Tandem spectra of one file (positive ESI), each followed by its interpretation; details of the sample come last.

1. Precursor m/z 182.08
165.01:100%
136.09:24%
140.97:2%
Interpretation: Composition C9H12NO3+; not identified further. This scan alone may not settle the call. Retention 10.6 min. Collision energy 35.

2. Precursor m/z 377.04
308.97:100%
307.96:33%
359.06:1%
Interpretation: Reads as inorganic or metal-containing ion. Retention 10.6 min. Collision energy 35.

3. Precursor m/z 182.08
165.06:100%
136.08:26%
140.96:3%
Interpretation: Composition C9H12NO3+; not identified further. This scan alone may not settle the call. Retention 10.7 min. Collision energy 35.

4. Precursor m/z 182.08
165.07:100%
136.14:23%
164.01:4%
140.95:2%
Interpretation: Composition C9H12NO3+; not identified further. This scan alone may not settle the call. Retention 10.7 min. Collision energy 35.

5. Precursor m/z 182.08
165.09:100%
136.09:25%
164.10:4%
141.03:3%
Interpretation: Composition C9H12NO3+; not identified further. This scan alone may not settle the call. Retention 10.8 min. Collision energy 35.

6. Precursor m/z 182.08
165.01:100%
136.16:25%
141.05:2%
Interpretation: Ion formula probably C9H12NO3+. This scan alone may not settle the call. Retention 10.9 min. Collision energy 35.

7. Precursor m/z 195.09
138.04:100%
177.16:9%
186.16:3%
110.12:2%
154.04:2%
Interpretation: Ion formula probably C8H11N4O2+. This scan alone may not settle the call. Retention 10.9 min. Collision energy 35.

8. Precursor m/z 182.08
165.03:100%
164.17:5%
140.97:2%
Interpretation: Ion formula probably C9H12NO3+. This scan alone may not settle the call. Retention 10.9 min. Collision energy 35.

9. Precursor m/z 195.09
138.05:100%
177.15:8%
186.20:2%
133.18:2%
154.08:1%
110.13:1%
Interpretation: Ion formula probably C8H11N4O2+. Retention 10.9 min. Collision energy 35.

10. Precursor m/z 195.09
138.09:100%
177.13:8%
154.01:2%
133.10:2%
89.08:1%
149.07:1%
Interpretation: Ion formula probably C8H11N4O2+. This scan alone may not settle the call. Retention 10.9 min. Collision energy 35.

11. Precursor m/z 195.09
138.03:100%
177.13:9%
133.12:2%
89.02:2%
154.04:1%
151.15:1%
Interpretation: Ion formula probably C8H11N4O2+. This scan alone may not settle the call. Retention 11.0 min. Collision energy 35.

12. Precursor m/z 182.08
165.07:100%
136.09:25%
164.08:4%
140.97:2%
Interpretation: Ion formula probably C9H12NO3+. This scan alone may not settle the call. Retention 11.0 min. Collision energy 35.

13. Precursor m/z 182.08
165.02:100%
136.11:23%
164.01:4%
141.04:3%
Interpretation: Ion formula probably C9H12NO3+. This scan alone may not settle the call. Retention 11.0 min. Collision energy 35.

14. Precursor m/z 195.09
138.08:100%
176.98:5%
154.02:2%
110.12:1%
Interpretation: Ion formula probably C8H11N4O2+. This scan alone may not settle the call. The spectrum may be mixed. Retention 11.0 min. Collision energy 35.

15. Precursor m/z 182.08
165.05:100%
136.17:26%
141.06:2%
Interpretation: Ion formula probably C9H12NO3+. This scan alone may not settle the call. Retention 11.0 min. Collision energy 35.

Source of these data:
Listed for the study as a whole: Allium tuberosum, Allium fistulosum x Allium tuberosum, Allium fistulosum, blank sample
MS platform: LTQ-FT (Thermo Fisher Scientific)
Run details: cultivar: Nissatonegi; tissue: leaf; organism: Allium fistulosum
Title: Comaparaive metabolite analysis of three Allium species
